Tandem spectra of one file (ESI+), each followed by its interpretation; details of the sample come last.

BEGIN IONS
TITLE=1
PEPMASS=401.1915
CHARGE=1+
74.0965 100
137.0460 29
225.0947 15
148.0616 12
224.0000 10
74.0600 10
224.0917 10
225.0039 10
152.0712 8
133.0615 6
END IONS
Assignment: By mass alone: 148.0616 C6H6N5+, 137.0460 C5H5N4O+, 74.0965 C4H12N+, 74.0600 C3H8NO+. tR 7.0 min.

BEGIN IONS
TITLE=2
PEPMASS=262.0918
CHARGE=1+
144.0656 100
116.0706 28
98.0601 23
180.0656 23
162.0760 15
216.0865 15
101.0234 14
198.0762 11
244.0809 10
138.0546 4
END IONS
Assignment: [M+H]+ of C10H15NO7, probably 2-(3-carboxypropanoylamino)hexanedioic acid, O=C(O)CCCC(NC(=O)CCC(=O)O)C(=O)O. Estimated probability 0.74. tR 7.1 min.
Possible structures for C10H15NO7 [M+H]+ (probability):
  2-(3-carboxypropanoylamino)hexanedioic acid, O=C(O)CCCC(NC(=O)CCC(=O)O)C(=O)O: 0.74
  none of these: 0.26
Assigned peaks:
  244.0809: C10H14NO6+
  216.0865: C9H14NO5+
  198.0762: C9H12NO4+
  180.0656: C9H10NO3+
  162.0760: C6H12NO4+ (piece *NC(CCCC(=O)O)C(=O)O)
  144.0656: C6H10NO3+
  138.0546: C7H8NO2+
  116.0706: C5H10NO2+
  101.0234: C4H5O3+ (piece *C(=O)CCC(=O)O)
  98.0601: C5H8NO+

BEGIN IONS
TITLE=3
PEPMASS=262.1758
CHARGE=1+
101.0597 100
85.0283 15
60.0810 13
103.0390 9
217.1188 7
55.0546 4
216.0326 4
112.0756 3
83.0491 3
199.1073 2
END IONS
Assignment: Formula candidates: C11H24N3O4+ 0.83. Assuming C11H24N3O4+: assigned ions: 217.1188 C9H17N2O4+, 103.0390 C4H7O3+, 101.0597 C5H9O2+, 85.0283 C4H5O2+, 60.0810 C3H10N+, 55.0546 C4H7+. tR 6.6 min.

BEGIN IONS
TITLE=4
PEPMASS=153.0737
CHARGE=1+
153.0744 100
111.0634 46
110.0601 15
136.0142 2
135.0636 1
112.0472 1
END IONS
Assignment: Ion formula C8H10NO2+; adduct and structure open. The selected precursor is its M+1 isotope peak. tR 7.0 min.

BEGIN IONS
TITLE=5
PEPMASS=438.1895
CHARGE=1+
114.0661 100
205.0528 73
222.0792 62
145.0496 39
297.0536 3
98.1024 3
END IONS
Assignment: By mass alone: 145.0496 C6H9O4+, 114.0661 C4H8N3O+. tR 6.6 min.

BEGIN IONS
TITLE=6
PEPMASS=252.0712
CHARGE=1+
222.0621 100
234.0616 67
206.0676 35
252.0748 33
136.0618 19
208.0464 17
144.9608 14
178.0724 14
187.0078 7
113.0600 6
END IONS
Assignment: Neutral losses: H2O to 234.0616. By mass alone: 136.0618 C5H6N5+. Often a marker: 136.0618 (protonated adenine); isomers are possible. tR 6.5 min.

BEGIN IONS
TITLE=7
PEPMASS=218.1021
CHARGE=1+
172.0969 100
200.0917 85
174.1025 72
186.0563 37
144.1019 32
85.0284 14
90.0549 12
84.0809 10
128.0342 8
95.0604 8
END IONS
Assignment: C9H16NO5+; most likely C9H15NO5 as [M+H]+. No structure assigned. Estimated probability 0.89. tR 6.9 min.
Assigned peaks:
  200.0917: C9H14NO4+
  172.0969: C8H14NO3+
  144.1019: C7H14NO2+
  128.0342: C5H6NO3+
  90.0549: C3H8NO2+
  85.0284: C4H5O2+
  84.0809: C5H10N+

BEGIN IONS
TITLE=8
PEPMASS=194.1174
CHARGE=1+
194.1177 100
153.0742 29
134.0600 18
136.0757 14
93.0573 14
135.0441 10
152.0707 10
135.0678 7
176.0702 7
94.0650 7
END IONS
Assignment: C11H16NO2+; most likely C11H15NO2 as [M+H]+. No structure assigned. Estimated probability 0.92. tR 7.0 min.
Assigned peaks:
  194.1177: precursor
  152.0707: C8H10NO2+
  136.0757: C8H10NO+
  135.0678: C8H9NO+•
  135.0441: C8H7O2+
  134.0600: C8H8NO+
  94.0650: C6H8N+
  93.0573: C6H7N+•

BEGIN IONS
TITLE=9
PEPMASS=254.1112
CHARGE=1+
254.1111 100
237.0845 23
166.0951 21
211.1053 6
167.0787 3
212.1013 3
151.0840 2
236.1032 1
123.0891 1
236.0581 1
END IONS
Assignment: [M+Na]+ of C9H17N3O4, probably N-acetylhomocitrulline, CC(=O)NC(CCCCNC(N)=O)C(=O)O. Estimated probability 0.71. tR 6.7 min.
Possible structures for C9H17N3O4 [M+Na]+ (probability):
  N-acetylhomocitrulline, CC(=O)NC(CCCCNC(N)=O)C(=O)O: 0.71
  none of these: 0.29
Assigned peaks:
  254.1111: precursor
  237.0845: C9H14N2NaO4+
  212.1013: C7H15N3NaO3+
  211.1053: C8H16N2NaO3+
  167.0787: C6H12N2NaO2+
  166.0951: C6H13N3NaO+
  151.0840: C6H12N2NaO+

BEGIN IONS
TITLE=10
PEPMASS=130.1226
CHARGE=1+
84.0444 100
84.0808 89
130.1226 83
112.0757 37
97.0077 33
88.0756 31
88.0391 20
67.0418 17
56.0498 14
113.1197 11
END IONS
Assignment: Ion formula probably C7H16NO+. tR 6.8 min.

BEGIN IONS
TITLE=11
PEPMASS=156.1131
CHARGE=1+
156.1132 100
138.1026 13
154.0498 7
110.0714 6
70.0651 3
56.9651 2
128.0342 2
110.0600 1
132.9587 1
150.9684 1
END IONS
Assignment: C7H14N3O+; most likely C7H13N3O as [M+H]+. No structure assigned. Estimated probability 0.87. tR 6.5 min.
Assigned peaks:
  156.1132: precursor
  138.1026: C7H12N3+
  110.0714: C5H8N3+
  110.0600: C6H8NO+
  70.0651: C4H8N+

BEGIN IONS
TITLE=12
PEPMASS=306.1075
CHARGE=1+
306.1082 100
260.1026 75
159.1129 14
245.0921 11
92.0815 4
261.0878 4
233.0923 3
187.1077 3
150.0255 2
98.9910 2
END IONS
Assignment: Neutral losses: CH2O2 to 260.1026. Formula candidates: C14H16N3O5+ 0.61; C10H22NNaO6P+ 0.09. The first would be C14H15N3O5 as [M+H]+. Assuming C14H16N3O5+: fragments: 261.0878 C13H13N2O4+, 260.1026 C13H14N3O3+, 245.0921 C13H13N2O3+, 233.0923 C12H13N2O3+. tR 6.6 min.

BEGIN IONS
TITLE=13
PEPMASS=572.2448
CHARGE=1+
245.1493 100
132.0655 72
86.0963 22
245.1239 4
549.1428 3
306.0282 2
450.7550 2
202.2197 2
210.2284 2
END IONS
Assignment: By mass alone: 132.0655 C5H10NO3+, 86.0963 C5H12N+. Often a marker: 86.0963 (leucine or isoleucine immonium); isomers are possible. tR 7.0 min.

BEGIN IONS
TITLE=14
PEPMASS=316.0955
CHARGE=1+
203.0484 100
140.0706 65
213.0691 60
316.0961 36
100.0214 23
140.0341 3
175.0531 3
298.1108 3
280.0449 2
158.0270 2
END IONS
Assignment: C12H18N3O5S+; most likely C12H17N3O5S as [M+H]+. No structure assigned. Estimated probability 0.86. tR 6.7 min.
Assigned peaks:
  316.0961: precursor
  213.0691: C9H13N2O2S+
  203.0484: C7H11N2O3S+
  140.0706: C7H10NO2+
  100.0214: C4H6NS+

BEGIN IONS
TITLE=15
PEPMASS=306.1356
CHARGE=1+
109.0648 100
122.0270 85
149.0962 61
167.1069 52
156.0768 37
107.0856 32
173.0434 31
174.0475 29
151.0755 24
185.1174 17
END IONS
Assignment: Ion formula probably C16H20NO5+. Estimated probability 0.61. tR 7.1 min.
Assigned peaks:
  185.1174: C10H17O3+
  167.1069: C10H15O2+
  151.0755: C9H11O2+
  149.0962: C10H13O+
  109.0648: C7H9O+
  107.0856: C8H11+

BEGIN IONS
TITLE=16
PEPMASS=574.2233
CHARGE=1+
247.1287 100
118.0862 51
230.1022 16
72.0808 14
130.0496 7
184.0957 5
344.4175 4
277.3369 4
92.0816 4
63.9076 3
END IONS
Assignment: Ion formula probably C23H33N7NaO9+. This ion alone may not settle the call. Estimated probability 0.81. tR 7.0 min.
Assigned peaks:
  230.1022: C10H16NO5+
  130.0496: C5H8NO3+
  118.0862: C5H12NO2+
  72.0808: C4H10N+

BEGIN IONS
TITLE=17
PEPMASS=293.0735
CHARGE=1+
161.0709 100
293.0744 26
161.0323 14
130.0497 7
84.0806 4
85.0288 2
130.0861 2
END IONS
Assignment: Neutral losses: C5H8O4 to 161.0323. By mass alone: 130.0497 C5H8NO3+. Formula candidates: C9H17N4O3S2+ 0.16. tR 6.8 min.

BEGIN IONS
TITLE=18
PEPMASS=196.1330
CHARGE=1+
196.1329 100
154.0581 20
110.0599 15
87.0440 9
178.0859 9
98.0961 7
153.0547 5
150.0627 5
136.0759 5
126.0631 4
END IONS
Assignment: Ion formula C11H18NO2+; adduct and structure open. tR 6.8 min.

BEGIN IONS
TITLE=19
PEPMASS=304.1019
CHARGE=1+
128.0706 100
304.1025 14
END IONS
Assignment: Ion formula probably C12H18NO8+. Estimated probability 0.59. tR 6.7 min.
Assigned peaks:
  304.1025: precursor
  128.0706: C6H10NO2+

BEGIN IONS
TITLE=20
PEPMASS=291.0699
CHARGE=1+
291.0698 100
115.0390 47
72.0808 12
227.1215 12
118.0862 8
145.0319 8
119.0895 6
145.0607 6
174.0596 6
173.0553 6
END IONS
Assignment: C10H12N4NaO5+; most likely C10H12N4O5 as [M+Na]+. No structure assigned. This ion alone may not settle the call. Estimated probability 0.82. tR 6.7 min.
Assigned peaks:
  291.0698: precursor
  173.0553: C6H9N2O4+
  145.0607: C5H9N2O3+
  115.0390: C5H7O3+
  72.0808: C4H10N+

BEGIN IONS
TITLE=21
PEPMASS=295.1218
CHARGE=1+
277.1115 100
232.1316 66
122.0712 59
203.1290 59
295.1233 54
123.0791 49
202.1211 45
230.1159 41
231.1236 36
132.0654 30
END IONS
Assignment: Neutral losses: H2O to 277.1115. Formula candidates: C13H19N4O2S+ 0.82. The first would be C13H18N4O2S as [M+H]+. Assuming C13H19N4O2S+: fragment formulas: 277.1115 C13H17N4OS+, 231.1236 C12H15N4O+, 203.1290 C11H15N4+, 122.0712 C6H8N3+. tR 6.7 min.

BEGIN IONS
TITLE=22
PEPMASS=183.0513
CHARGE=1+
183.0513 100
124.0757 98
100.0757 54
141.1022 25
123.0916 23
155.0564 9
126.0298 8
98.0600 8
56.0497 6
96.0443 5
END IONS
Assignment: Ion formula probably C6H7N4O3+. This spectrum alone may not be enough to confirm it. Some main peaks are unassigned, so the spectrum may be mixed. tR 6.9 min.

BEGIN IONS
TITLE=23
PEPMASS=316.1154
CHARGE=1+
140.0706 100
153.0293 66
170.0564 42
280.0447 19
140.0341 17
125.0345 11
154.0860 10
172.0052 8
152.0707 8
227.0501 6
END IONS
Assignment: By mass alone: 154.0860 C8H12NO2+, 153.0293 C6H5N2O3+, 152.0707 C8H10NO2+, 140.0706 C7H10NO2+, 140.0341 C6H6NO3+, 125.0345 C5H5N2O2+. Formula candidates: C13H14N7O3+ 0.29. tR 6.8 min.

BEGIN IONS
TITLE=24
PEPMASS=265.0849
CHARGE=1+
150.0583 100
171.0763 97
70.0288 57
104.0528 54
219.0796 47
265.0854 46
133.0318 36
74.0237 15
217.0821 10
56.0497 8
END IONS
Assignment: [M+H]+ of C9H16N2O5S, probably CSCCC(NC(=O)CC(N)C(=O)O)C(=O)O. Estimated probability 0.78. tR 6.8 min.
Possible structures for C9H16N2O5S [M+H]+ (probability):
  CSCCC(NC(=O)CC(N)C(=O)O)C(=O)O: 0.78
  none of these: 0.22
Assigned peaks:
  265.0854: precursor
  219.0796: C8H15N2O3S+
  217.0821: C8H13N2O5+
  171.0763: C7H11N2O3+
  150.0583: C5H12NO2S+ (piece *NC(CCSC)C(=O)O)
  133.0318: C5H9O2S+ (piece *C(CCSC)C(=O)O)
  104.0528: C4H10NS+
  74.0237: C2H4NO2+
  70.0288: C3H4NO+
  56.0497: C3H6N+

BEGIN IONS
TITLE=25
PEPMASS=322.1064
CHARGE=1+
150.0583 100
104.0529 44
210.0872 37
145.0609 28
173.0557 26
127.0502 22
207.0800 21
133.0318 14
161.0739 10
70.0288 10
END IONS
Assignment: [M+H]+ of C11H19N3O6S; a weak lead is Asp-Gly-Met, CSCCC(NC(=O)CNC(=O)C(N)CC(=O)O)C(=O)O or something close to it. Estimated probability 0.51. tR 6.8 min.
Possible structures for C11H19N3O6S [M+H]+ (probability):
  Asp-Gly-Met, CSCCC(NC(=O)CNC(=O)C(N)CC(=O)O)C(=O)O: 0.11
  none of these: 0.89
Assigned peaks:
  210.0872: C9H12N3O3+
  207.0800: C7H15N2O3S+
  173.0557: C6H9N2O4+
  161.0739: C6H13N2OS+
  150.0583: C5H12NO2S+
  145.0609: C5H9N2O3+
  133.0318: C5H9O2S+
  127.0502: C5H7N2O2+
  104.0529: C4H10NS+
  70.0288: C3H4NO+

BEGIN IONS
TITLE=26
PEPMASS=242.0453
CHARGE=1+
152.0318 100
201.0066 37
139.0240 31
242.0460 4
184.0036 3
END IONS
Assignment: C8H13NNaO4S+; most likely C8H13NO4S as [M+Na]+. No structure assigned. Estimated probability 0.74. tR 6.7 min.
Possible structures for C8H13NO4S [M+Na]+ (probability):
  N-acetylalliin, C=CCS(=O)CC(NC(C)=O)C(=O)O: 0.12
  none of these: 0.88
Assigned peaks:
  242.0460: precursor
  152.0318: C5H7NNaO3+

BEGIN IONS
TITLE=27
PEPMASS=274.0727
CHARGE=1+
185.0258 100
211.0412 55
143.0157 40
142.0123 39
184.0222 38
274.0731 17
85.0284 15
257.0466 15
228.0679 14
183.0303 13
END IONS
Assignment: Neutral losses: NH3 to 257.0466, CH2O2 to 228.0679. By mass alone: 85.0284 C4H5O2+. tR 7.2 min.

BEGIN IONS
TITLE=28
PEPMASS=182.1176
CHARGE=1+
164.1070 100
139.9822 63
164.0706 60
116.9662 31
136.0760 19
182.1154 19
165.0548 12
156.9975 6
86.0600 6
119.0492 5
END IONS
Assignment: C10H16NO2+; most likely C10H15NO2 as [M+H]+. No structure assigned. tR 6.5 min.

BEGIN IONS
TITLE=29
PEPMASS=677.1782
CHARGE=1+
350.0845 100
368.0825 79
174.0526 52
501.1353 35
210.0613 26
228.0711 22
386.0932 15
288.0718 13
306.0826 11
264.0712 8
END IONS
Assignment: Ion formula probably C28H34N2NaO16+. Likely class: Organooxygen compounds. Estimated probability 0.70. tR 7.0 min.
Assigned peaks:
  386.0932: C12H20NO13+
  368.0825: C12H18NO12+
  350.0845: C14H17NNaO8+
  306.0826: C11H16NO9+
  288.0718: C11H14NO8+
  264.0712: C9H14NO8+
  228.0711: C6H14NO8+
  210.0613: C6H12NO7+
  174.0526: C8H9NNaO2+

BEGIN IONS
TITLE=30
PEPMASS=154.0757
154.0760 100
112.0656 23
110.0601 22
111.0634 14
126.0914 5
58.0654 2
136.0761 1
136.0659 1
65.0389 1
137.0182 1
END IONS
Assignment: Neutral losses: C2H2O to 112.0656. By mass alone: 110.0601 C6H8NO+, 58.0654 C3H8N+. tR 7.0 min.

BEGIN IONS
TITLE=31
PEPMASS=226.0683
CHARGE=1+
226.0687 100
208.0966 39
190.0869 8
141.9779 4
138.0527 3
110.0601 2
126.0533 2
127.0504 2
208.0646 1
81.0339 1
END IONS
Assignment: Ion formula C8H13NNaO5+; adduct and structure open. This ion alone may not settle the call. tR 6.9 min.

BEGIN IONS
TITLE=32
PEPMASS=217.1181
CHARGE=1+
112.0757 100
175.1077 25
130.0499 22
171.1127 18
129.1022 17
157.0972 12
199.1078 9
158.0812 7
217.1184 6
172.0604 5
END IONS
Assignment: [M+H]+ of C9H16N2O4; best candidate, uncertain: N-acetyltheanine, CCNC(=O)CCC(NC(C)=O)C(=O)O. Likely class: Carboxylic acids and derivatives. Estimated probability 0.52. tR 7.0 min.
Possible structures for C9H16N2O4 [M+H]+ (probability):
  N-acetyltheanine, CCNC(=O)CCC(NC(C)=O)C(=O)O: 0.52
  none of these: 0.48
Assigned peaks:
  217.1184: precursor
  199.1078: C9H15N2O3+
  175.1077: C7H15N2O3+
  172.0604: C7H10NO4+
  171.1127: C8H15N2O2+
  158.0812: C7H12NO3+
  157.0972: C7H13N2O2+
  130.0499: C5H8NO3+
  129.1022: C6H13N2O+
  112.0757: C6H10NO+

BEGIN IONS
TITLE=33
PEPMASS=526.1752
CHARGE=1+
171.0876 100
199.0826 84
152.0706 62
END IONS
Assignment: Ion formula probably C19H29N5NaO11+. This ion alone may not settle the call. Estimated probability 0.54. tR 7.0 min.
Assigned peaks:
  199.0826: C7H11N4O3+
  171.0876: C6H11N4O2+
  152.0706: C8H10NO2+

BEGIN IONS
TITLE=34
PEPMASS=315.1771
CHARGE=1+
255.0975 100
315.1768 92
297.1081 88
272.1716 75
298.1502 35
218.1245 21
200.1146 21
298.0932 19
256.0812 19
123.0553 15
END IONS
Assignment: Ion formula probably C12H23N6O4+. tR 6.7 min.

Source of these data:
Organism: Homo sapiens
Preparation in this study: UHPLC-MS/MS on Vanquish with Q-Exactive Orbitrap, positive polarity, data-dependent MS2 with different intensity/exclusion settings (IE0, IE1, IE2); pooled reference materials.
Treatment: nonsmokers
Material: urine
Method: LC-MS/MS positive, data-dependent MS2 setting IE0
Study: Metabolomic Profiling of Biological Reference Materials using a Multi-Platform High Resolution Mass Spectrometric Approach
